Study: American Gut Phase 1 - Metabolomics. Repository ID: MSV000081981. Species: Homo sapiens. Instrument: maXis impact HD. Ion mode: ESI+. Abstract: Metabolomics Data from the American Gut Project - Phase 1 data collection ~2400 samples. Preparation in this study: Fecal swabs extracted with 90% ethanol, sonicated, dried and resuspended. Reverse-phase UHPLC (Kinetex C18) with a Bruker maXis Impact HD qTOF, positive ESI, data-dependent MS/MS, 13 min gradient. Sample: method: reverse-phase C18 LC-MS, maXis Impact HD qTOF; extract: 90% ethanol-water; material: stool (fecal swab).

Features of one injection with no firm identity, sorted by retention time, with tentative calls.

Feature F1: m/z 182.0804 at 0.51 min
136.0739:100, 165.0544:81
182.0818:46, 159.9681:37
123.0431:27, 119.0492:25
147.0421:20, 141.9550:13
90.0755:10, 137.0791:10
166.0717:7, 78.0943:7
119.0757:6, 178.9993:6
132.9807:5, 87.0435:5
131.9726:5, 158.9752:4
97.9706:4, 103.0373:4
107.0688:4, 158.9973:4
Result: The ion is C9H12NO3+. This scan alone may not settle the call.

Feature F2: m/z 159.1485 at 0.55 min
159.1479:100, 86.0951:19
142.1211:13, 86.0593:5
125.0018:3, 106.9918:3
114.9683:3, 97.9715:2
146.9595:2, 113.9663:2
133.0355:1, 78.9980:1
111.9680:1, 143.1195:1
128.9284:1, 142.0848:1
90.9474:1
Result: The ion is C8H19N2O+. This scan alone may not settle the call.

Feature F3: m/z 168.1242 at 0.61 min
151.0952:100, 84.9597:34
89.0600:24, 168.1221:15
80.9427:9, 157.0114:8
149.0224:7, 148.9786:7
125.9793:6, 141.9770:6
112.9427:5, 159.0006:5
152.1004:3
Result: Likely Triethylene glycol, OCCOCCOCCO (C6H14O4, [M+NH4]+). Likely class: Organooxygen compounds. This scan alone may not settle the call. Confidence 0.76.
Chance of each structure for C6H14O4 [M+NH4]+: Triethylene glycol, OCCOCCOCCO (76%); something else (24%)
Annotated peaks: m/z 168.1221 C6H18NO4+ precursor; m/z 151.0952 C6H15O4+ loss of NH3; m/z 89.0600 C4H9O2+ from *CCOCCO

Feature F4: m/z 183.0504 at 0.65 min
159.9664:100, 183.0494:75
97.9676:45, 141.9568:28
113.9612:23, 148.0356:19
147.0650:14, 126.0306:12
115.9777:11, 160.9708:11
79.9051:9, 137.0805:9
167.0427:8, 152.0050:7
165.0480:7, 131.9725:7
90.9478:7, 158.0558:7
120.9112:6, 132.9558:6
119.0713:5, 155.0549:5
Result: Likely inorganic or metal-containing ion. Confidence 0.80.

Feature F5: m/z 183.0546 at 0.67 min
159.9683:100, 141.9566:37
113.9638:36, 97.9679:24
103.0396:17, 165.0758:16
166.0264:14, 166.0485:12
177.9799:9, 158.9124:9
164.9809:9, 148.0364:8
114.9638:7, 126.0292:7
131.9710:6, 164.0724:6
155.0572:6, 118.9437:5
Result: Likely inorganic or metal-containing ion. Confidence 0.80.

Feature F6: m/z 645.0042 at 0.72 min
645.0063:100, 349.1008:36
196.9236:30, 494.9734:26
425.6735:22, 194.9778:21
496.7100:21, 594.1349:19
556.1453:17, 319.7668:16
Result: Likely inorganic or metal-containing ion. Confidence 0.65.

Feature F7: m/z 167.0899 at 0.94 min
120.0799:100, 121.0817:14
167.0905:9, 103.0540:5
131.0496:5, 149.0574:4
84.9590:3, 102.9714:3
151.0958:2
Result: Likely Phenylalanine, NC(Cc1ccccc1)C(=O)O (C9H11NO2, [M+H]+). Likely class: Carboxylic acids and derivatives. What was isolated is the M+1 isotope of that ion. Confidence 0.83.

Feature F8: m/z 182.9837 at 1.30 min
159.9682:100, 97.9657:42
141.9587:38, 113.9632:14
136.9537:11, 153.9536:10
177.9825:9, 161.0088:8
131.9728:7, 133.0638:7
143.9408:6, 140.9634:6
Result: Likely inorganic or metal-containing ion. Confidence 0.80.

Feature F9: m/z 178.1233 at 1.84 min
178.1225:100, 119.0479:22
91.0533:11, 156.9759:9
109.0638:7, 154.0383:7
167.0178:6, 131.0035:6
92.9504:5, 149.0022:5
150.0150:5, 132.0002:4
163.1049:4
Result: The ion is C11H16NO+. This scan alone may not settle the call.

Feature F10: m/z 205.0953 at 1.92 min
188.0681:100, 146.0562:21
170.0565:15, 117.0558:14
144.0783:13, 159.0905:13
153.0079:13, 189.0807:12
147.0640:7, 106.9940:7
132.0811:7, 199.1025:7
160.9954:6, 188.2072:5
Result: Precursor loses NH3 to 188.0681, CH2O2 to 159.0905. Ranked ion formulas (unconfirmed): C9H12F3N2+ 0.25. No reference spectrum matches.

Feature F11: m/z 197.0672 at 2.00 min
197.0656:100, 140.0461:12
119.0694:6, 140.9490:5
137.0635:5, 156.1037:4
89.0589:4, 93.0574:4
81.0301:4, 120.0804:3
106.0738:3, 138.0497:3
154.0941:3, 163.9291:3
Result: The ion is C7H9N4O3+. This scan alone may not settle the call.

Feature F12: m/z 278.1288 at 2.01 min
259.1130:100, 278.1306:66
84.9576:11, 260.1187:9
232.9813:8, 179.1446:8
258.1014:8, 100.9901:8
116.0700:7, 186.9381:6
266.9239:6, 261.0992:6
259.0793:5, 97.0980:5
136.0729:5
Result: Ranked ion formulas (unconfirmed): C15H21NO2P+ 0.47. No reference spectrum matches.

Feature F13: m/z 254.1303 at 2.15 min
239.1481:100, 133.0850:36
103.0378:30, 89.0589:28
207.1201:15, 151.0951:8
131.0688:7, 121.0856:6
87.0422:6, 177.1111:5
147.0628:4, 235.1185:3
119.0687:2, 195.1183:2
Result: No formula scored well. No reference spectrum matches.

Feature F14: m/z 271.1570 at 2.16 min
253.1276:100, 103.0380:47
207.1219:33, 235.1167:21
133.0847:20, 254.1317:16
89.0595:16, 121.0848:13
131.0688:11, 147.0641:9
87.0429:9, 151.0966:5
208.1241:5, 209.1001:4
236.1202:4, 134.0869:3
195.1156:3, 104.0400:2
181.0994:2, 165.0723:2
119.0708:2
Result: Fragments with one fitting formula: 121.0848 C5H13O3+. No formula scored well. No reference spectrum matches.

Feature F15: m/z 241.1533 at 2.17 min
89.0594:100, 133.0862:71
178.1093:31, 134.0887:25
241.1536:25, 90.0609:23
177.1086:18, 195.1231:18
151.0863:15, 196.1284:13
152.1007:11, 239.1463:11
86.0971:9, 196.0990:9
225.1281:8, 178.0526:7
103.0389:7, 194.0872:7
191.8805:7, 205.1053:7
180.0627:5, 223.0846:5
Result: Tentative composition C12H21N2O3+. This scan alone may not settle the call. Confidence 0.54.
Annotated peaks: m/z 241.1536 C12H21N2O3+ precursor; m/z 178.1093 C10H14N2O+•; m/z 151.0863 C8H11N2O+ loss of C4H10O2; m/z 103.0389 C4H7O3+ loss of C8H14N2; m/z 86.0971 C5H12N+ loss of C7H9NO3

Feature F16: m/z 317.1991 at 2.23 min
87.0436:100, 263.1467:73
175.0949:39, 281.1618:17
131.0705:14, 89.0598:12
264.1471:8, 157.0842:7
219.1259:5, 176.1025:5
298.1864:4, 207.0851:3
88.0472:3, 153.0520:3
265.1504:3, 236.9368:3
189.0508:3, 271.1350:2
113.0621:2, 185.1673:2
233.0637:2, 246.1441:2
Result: Fragments with one fitting formula: 89.0598 C4H9O2+, 87.0436 C4H7O2+. No formula scored well. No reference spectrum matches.

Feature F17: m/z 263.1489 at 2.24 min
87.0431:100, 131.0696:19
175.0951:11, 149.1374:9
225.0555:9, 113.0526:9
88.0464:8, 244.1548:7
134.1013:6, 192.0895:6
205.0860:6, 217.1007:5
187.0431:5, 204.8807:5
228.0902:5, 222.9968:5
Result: Tentative composition C12H23O6+. Confidence 0.86.
Annotated peaks: m/z 175.0951 C8H15O4+ loss of C4H8O2; m/z 131.0696 C6H11O3+ loss of C6H12O3; m/z 87.0431 C4H7O2+ loss of C8H16O4

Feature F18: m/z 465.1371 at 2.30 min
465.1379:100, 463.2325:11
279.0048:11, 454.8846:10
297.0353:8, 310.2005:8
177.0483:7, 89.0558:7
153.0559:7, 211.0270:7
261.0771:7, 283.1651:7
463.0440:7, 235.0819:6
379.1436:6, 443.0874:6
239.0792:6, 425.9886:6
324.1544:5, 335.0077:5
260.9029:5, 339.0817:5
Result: Tentative composition C20H26NaO11+. This scan alone may not settle the call.

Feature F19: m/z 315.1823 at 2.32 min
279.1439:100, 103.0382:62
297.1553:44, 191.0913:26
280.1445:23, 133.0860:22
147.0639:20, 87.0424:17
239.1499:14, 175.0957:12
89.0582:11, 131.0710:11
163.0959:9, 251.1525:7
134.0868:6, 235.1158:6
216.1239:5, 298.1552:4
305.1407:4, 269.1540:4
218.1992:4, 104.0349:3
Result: Fragments with one fitting formula: 133.0860 C6H13O3+, 131.0710 C6H11O3+, 103.0382 C4H7O3+. Possible markers: 133.0860 (polyethylene glycol unit). No formula scored well. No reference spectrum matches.

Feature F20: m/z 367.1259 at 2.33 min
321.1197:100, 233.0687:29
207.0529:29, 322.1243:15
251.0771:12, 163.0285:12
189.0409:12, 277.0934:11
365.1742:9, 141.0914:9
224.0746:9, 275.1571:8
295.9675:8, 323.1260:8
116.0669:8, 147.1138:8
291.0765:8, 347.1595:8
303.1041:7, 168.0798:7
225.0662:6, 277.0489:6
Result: Ion C18H18F3N2O3+, likely [M+H]+ of C18H17F3N2O3; structure open. This scan alone may not settle the call. Confidence 0.72.
Chance of each structure for C18H17F3N2O3 [M+H]+: Ridogrel, O=C(O)CCCCON=C(c1cccnc1)c1cccc(C(F)(F)F)c1 (25%); something else (75%)
Annotated peaks: m/z 321.1197 C17H16F3N2O+ loss of CH2O2; m/z 277.0934 C15H12F3N2+ loss of C3H6O3; m/z 251.0771 C13H10F3N2+ loss of C5H8O3; m/z 189.0409 C10H7NO3+•; m/z 168.0798 C12H10N+ loss of C6H8F3NO3; m/z 141.0914 C8H13O2+

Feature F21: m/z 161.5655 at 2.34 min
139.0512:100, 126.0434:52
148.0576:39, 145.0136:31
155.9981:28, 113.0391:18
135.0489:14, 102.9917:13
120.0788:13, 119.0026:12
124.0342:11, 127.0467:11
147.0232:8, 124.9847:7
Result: No formula scored well. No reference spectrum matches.

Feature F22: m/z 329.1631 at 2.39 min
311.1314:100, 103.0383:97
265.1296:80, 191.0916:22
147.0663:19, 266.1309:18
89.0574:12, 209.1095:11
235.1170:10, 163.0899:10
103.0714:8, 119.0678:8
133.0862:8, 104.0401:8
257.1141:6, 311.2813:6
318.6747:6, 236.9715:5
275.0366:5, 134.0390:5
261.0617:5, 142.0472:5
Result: Fragments with one fitting formula: 133.0862 C6H13O3+, 103.0383 C4H7O3+. No formula scored well. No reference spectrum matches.
